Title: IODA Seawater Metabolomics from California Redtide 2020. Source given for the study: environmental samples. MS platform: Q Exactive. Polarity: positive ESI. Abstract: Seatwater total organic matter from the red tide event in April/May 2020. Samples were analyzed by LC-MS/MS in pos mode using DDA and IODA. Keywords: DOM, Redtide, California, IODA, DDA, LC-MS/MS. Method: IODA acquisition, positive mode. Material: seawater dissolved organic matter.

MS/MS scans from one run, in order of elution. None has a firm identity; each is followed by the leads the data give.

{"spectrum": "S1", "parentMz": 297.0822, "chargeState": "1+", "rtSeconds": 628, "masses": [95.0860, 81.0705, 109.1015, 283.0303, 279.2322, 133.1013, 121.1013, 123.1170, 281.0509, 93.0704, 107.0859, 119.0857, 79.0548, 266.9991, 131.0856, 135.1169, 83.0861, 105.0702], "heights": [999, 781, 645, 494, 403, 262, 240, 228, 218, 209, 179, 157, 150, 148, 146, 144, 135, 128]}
Low-mass fragments fit 95.0860 C7H11+, 93.0704 C7H9+, 83.0861 C6H11+, 81.0705 C6H9+.

{"spectrum": "S2", "parentMz": 580.3610, "chargeState": "1+", "rtSeconds": 629, "masses": [184.0734, 279.0994, 119.0856, 95.0860, 201.0676, 243.1221, 133.1012, 207.1014, 109.1015, 81.0704, 145.1012, 93.0704, 147.0804, 413.2690, 189.0908, 207.1742, 105.0702, 467.2554], "heights": [999, 754, 508, 502, 489, 369, 363, 362, 339, 331, 324, 321, 314, 308, 302, 296, 295, 285], "label": ["C5H15NO4P+", "C11H20O6P+", "C9H11+", "C7H11+", "C9H14O3P+", "C12H19O5+", "", "C12H15O3+", "C8H13+", "C6H9+", "", "C7H9+", "C10H11O+", "C26H37O4+", "C12H13O2+", "C14H23O+", "C8H9+", "C25H40O6P+"]}
Ion formula probably C28H55NO9P+. This spectrum alone may not be enough to confirm it.

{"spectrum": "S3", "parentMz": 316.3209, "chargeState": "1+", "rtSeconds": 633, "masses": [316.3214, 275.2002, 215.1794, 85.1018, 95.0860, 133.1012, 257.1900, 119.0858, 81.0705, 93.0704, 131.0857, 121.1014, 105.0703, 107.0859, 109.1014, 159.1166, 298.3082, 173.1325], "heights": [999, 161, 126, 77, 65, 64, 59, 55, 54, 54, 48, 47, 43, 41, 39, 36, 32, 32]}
Ion formula probably C19H42NO2+. This spectrum alone may not be enough to confirm it.

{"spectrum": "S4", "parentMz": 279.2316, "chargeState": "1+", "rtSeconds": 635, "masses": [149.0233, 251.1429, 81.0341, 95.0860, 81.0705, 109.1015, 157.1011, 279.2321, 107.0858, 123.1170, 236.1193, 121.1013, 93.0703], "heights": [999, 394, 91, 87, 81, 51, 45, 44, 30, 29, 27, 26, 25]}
Composition C18H31O2+; not identified further. Some main peaks are unassigned, so the spectrum may be mixed.

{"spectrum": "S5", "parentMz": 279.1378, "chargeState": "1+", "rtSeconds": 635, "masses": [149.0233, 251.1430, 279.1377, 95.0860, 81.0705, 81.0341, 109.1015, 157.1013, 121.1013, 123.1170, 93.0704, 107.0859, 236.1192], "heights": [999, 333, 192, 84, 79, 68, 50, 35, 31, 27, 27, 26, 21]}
Ion formula probably C19H19O2+. Some main peaks are unassigned, so the spectrum may be mixed.

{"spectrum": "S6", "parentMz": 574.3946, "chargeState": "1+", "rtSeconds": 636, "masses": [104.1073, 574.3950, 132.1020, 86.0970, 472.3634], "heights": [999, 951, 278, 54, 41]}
Formula candidates: C30H56NO9+ (score 0.84, explains 100%). Assuming C30H56NO9+: peaks explained: 472.3634 C26H50NO6+, 132.1020 C6H14NO2+, 104.1073 C5H14NO+, 86.0970 C5H12N+.

{"spectrum": "S7", "parentMz": 309.2057, "chargeState": "1+", "rtSeconds": 636, "masses": [137.0597, 277.1798, 295.1902, 231.1743, 81.0705, 249.1849, 111.0444, 95.0860, 203.1795, 147.1168, 109.1015, 161.0961, 121.1014, 135.1169, 133.1012, 107.0859, 175.1117, 93.0703], "heights": [999, 484, 299, 168, 165, 147, 137, 125, 108, 101, 96, 93, 92, 88, 83, 75, 72, 70], "label": ["C8H9O2+", "C17H25O3+ (loss of CH4O)", "C17H27O4+ (loss of CH2)", "C16H23O+ (loss of C2H6O3)", "C6H9+", "C16H25O2+ (loss of C2H4O2)", "C6H7O2+", "C7H11+", "C15H23+", "C11H15+", "C8H13+", "C11H13O+", "", "C10H15+", "", "C8H11+", "C12H15O+", "C7H9+"]}
Likely formula C18H28O4 ([M+H]+, ion C18H29O4+).

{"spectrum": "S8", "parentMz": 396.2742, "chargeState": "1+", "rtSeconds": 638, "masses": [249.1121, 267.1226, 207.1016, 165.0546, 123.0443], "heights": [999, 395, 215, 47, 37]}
Ion formula probably C22H38NO5+. Some main peaks are unassigned, so the spectrum may be mixed.

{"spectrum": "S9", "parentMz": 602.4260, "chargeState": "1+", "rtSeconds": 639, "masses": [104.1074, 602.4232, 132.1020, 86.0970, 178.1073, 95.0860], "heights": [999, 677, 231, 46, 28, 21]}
Formula candidates: C32H60NO9+ (score 0.82, explains 100%). Low-mass fragments fit 132.1020 C6H14NO2+, 104.1074 C5H14NO+. Often a marker: 104.1074 (choline); isomers are possible.

{"spectrum": "S10", "parentMz": 329.2108, "rtSeconds": 642, "masses": [129.0184, 203.0469, 329.2104, 81.0705, 95.0861, 93.0704, 107.0860, 187.1118, 119.0857, 121.1014, 91.0547, 105.0703, 109.1016, 145.1013, 159.1169, 133.1013, 131.0856, 157.0133], "heights": [999, 942, 785, 747, 655, 518, 508, 481, 470, 458, 429, 409, 395, 391, 377, 368, 340, 325], "label": ["", "", "C21H29O3+ (precursor)", "C6H9+", "C7H11+", "C7H9+", "C8H11+", "C13H15O+", "C9H11+", "", "C7H7+", "C8H9+", "C8H13+", "", "C12H15+", "", "", ""]}
Composition C21H29O3+; not identified further.

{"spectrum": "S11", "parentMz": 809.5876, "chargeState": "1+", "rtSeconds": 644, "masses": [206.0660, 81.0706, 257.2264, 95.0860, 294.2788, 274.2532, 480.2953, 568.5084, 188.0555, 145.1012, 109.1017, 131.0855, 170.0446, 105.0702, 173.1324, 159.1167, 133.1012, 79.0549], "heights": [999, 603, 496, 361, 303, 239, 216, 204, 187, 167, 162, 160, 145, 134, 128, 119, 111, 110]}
Low-mass fragments fit 173.1324 C13H17+, 159.1167 C12H15+, 109.1017 C8H13+, 105.0702 C8H9+, 95.0860 C7H11+.

{"spectrum": "S12", "parentMz": 403.2841, "chargeState": "1+", "rtSeconds": 645, "masses": [129.0183, 185.0808, 157.0132, 139.0026, 81.0705, 403.2891, 93.0704, 107.0858, 91.0547, 79.0549, 121.1014, 95.0860, 119.0858, 105.0703, 109.1015, 137.0961, 133.1012, 125.0961], "heights": [999, 420, 406, 227, 191, 167, 162, 160, 160, 148, 144, 141, 139, 134, 117, 111, 108, 104], "label": ["C5H5O4+", "C9H13O4+", "", "", "C6H9+", "C25H39O4+ (precursor)", "C7H9+", "C8H11+", "C7H7+", "C6H7+", "", "C7H11+", "C9H11+", "C8H9+", "C8H13+", "C9H13O+", "", "C8H13O+"]}
Ion formula probably C25H39O4+.

{"spectrum": "S13", "parentMz": 512.4149, "chargeState": "1+", "rtSeconds": 647, "masses": [89.0602, 133.0860, 177.1122, 85.1018, 495.3878, 95.0861, 327.2001, 81.0705, 107.0861, 97.1016, 133.1006, 93.0704, 105.0702, 109.1013, 257.2473, 476.3735, 91.0547, 145.1010], "heights": [999, 558, 145, 145, 127, 98, 91, 87, 82, 80, 80, 80, 79, 75, 72, 67, 67, 65], "label": ["C4H9O2+", "", "C8H17O4+", "C6H13+", "", "C7H11+", "", "C6H9+", "C8H11+", "C7H13+", "", "C7H9+", "C8H9+", "C8H13+", "C16H33O2+", "", "C7H7+", ""]}
[M+NH4]+ of C26H54O8; a weak lead is Dodecylheptaglycol, CCCCCCCCCCCCOCCOCCOCCOCCOCCOCCOCCO or something close to it. Class: Organooxygen compounds.
Structure candidates for C26H54O8 [M+NH4]+, most likely first: Dodecylheptaglycol, CCCCCCCCCCCCOCCOCCOCCOCCOCCOCCOCCO: 65% | other: 35%

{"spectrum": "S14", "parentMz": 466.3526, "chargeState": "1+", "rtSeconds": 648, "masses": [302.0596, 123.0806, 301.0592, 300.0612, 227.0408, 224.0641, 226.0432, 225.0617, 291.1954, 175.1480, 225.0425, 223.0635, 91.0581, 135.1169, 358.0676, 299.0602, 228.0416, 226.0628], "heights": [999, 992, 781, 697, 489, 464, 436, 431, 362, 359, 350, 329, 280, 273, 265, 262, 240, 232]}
Ion formula probably C27H48NO5+.

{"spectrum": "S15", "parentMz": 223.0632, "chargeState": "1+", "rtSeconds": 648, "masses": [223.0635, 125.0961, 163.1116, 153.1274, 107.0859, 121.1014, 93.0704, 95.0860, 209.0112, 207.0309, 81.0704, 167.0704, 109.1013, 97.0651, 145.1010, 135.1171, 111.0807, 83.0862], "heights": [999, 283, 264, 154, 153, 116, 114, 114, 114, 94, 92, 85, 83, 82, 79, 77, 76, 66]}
Low-mass fragments fit 125.0961 C8H13O+, 111.0807 C7H11O+, 107.0859 C8H11+, 97.0651 C6H9O+, 95.0860 C7H11+, 93.0704 C7H9+, 81.0704 C6H9+.

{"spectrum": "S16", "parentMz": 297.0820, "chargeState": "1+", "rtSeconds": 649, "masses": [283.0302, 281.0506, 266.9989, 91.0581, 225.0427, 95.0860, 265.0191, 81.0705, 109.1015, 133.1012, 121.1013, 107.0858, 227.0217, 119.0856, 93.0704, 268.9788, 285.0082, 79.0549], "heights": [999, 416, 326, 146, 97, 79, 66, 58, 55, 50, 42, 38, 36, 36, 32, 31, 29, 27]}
Probably not a sample metabolite as such: iron adduct ion, FeC10H25O4S+.

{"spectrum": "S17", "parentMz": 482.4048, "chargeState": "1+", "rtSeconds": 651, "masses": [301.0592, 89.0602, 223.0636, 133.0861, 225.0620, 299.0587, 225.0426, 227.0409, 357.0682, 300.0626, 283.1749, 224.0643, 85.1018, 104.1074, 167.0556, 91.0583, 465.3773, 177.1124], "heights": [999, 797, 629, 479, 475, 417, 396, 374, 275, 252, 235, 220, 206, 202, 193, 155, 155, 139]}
Composition C25H56NO7+; not identified further.

{"spectrum": "S18", "parentMz": 309.2419, "chargeState": "1+", "rtSeconds": 653, "masses": [109.1015, 277.2163, 95.0860, 81.0705, 107.0859, 123.1170, 85.0654, 93.0704, 149.1325, 121.1014, 151.1117, 133.1013, 135.1170, 83.0861, 95.0495, 151.1481, 161.1324, 119.0858], "heights": [999, 613, 535, 407, 379, 377, 323, 320, 311, 260, 243, 242, 237, 209, 199, 185, 181, 180], "label": ["C8H13+", "C18H29O2+ (loss of CH4O)", "C7H11+", "C6H9+", "C8H11+", "C9H15+", "C5H9O+", "C7H9+", "C11H17+", "", "C10H15O+", "", "C10H15+", "C6H11+", "C6H7O+", "C11H19+", "C12H17+", "C9H11+"]}
A weak lead: MG 16:2, C19H34O4, [M+H-H2O]+.

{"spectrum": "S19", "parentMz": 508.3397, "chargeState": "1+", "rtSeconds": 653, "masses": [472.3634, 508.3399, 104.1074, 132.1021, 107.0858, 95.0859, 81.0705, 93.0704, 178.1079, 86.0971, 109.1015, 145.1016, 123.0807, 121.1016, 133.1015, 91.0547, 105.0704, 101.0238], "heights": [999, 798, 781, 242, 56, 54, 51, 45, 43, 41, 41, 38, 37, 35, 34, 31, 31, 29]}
Losses from the precursor: HCl to 472.3634. Low-mass fragments fit 132.1021 C6H14NO2+, 107.0858 C8H11+, 104.1074 C5H14NO+, 95.0859 C7H11+. Often a marker: 104.1074 (choline); isomers are possible.

{"spectrum": "S20", "parentMz": 351.2526, "rtSeconds": 653, "masses": [87.0810, 89.0602, 151.0966, 319.2269, 152.1001, 109.1014, 95.0860, 81.0705, 109.0653, 85.1018, 351.2513, 334.3041, 133.0863, 90.0634, 123.1172, 119.0859, 133.1016, 163.1114], "heights": [999, 884, 829, 629, 382, 348, 318, 282, 270, 265, 252, 251, 240, 214, 200, 197, 196, 191], "label": ["C5H11O+", "", "C6H15O4+", "C20H31O3+ (loss of CH4O)", "", "C8H13+", "C7H11+", "C6H9+", "C7H9O+", "C6H13+", "C21H35O4+ (precursor)", "", "", "", "C9H15+", "C9H11+", "", "C11H15O+"]}
Likely formula C21H34O4 ([M+H]+, ion C21H35O4+).

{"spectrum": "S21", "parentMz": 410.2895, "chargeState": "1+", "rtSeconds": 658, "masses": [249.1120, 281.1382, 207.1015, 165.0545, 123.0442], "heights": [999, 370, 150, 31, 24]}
Formula candidates: C23H40NO5+ (score 0.25, explains 55%).

{"spectrum": "S22", "parentMz": 357.2410, "chargeState": "1+", "rtSeconds": 658, "masses": [357.2412, 81.0706, 95.0859, 93.0706, 119.0856, 133.1013, 91.0546, 109.1014, 131.0855, 107.0859, 147.1170, 105.0703, 79.0549, 121.1016, 159.1170, 145.1015, 149.0964, 236.1310], "heights": [999, 233, 217, 187, 182, 161, 159, 157, 144, 140, 132, 130, 128, 126, 124, 122, 117, 117], "label": ["C21H34NaO3+ (precursor)", "C6H9+", "C7H11+", "C7H9+", "C9H11+", "", "C7H7+", "C8H13+", "", "C8H11+", "C11H15+", "C8H9+", "C6H7+", "", "C12H15+", "", "C10H13O+", ""]}
Likely formula C21H34O3 ([M+Na]+, ion C21H34NaO3+). This ion alone may not settle the call.

{"spectrum": "S23", "parentMz": 517.3154, "chargeState": "1+", "rtSeconds": 659, "masses": [237.1120, 209.1172, 293.1742, 461.2530, 104.1074, 517.3096, 153.0545, 191.1061, 181.0500, 123.0808, 181.1223, 121.1012, 109.1015, 219.1007, 111.0442, 95.0860, 81.0703, 149.0962], "heights": [999, 988, 136, 120, 84, 79, 79, 64, 61, 58, 47, 46, 37, 37, 36, 35, 35, 34], "label": ["C13H17O4+", "C12H17O3+", "C17H25O4+", "C26H37O7+ (loss of C4H8)", "", "", "C8H9O3+", "C12H15O2+", "C9H9O4+", "C8H11O+", "C11H17O2+", "", "", "", "", "", "", ""]}
Likely formula C30H44O7 ([M+H]+, ion C30H45O7+).

{"spectrum": "S24", "parentMz": 526.4307, "chargeState": "1+", "rtSeconds": 661, "masses": [89.0603, 133.0861, 107.0859, 93.0703, 85.1017, 95.0859, 81.0705, 509.4033, 109.1016, 109.0652, 177.1125, 159.1170, 83.0863, 327.1993, 105.0703, 131.0858, 133.1015, 119.0859], "heights": [999, 556, 167, 151, 150, 148, 135, 135, 125, 119, 114, 101, 101, 97, 94, 90, 90, 83], "label": ["", "", "C8H11+", "C7H9+", "C6H13+", "C7H11+", "C6H9+", "", "C8H13+", "C7H9O+", "", "C12H15+", "C6H11+", "", "C8H9+", "", "", "C9H11+"]}
Ion formula probably C27H60NO8+. This spectrum alone may not be enough to confirm it.
Structure candidates for C27H56O8 [M+NH4]+, most likely first: CCCCCCCCCCCCCOCCOCCOCCOCCOCCOCCOCCO: 11% | CC(C)CCCCCCCCCCOCCOCCOCCOCCOCCOCCOCCO: 9% | other: 80%

{"spectrum": "S25", "parentMz": 452.3941, "chargeState": "1+", "rtSeconds": 674, "masses": [89.0602, 133.0860, 239.1488, 435.3675, 85.1018, 177.1120, 97.1015, 151.0967, 83.0861, 195.1233, 285.2800, 111.1172, 117.0911], "heights": [999, 527, 234, 188, 168, 92, 54, 50, 41, 39, 31, 27, 21], "label": ["", "", "C10H23O6+", "C24H51O6+ (loss of NH3)", "C6H13+", "", "C7H13+", "C6H15O4+", "C6H11+", "", "", "", ""]}
Likely CCCCCCCCCCCCCCOCCOCCOCCOCCOCCO or a close isomer (C24H50O6, [M+NH4]+).
Structure candidates for C24H50O6 [M+NH4]+, most likely first: CCCCCCCCCCCCCCOCCOCCOCCOCCOCCO: 73% | other: 27%
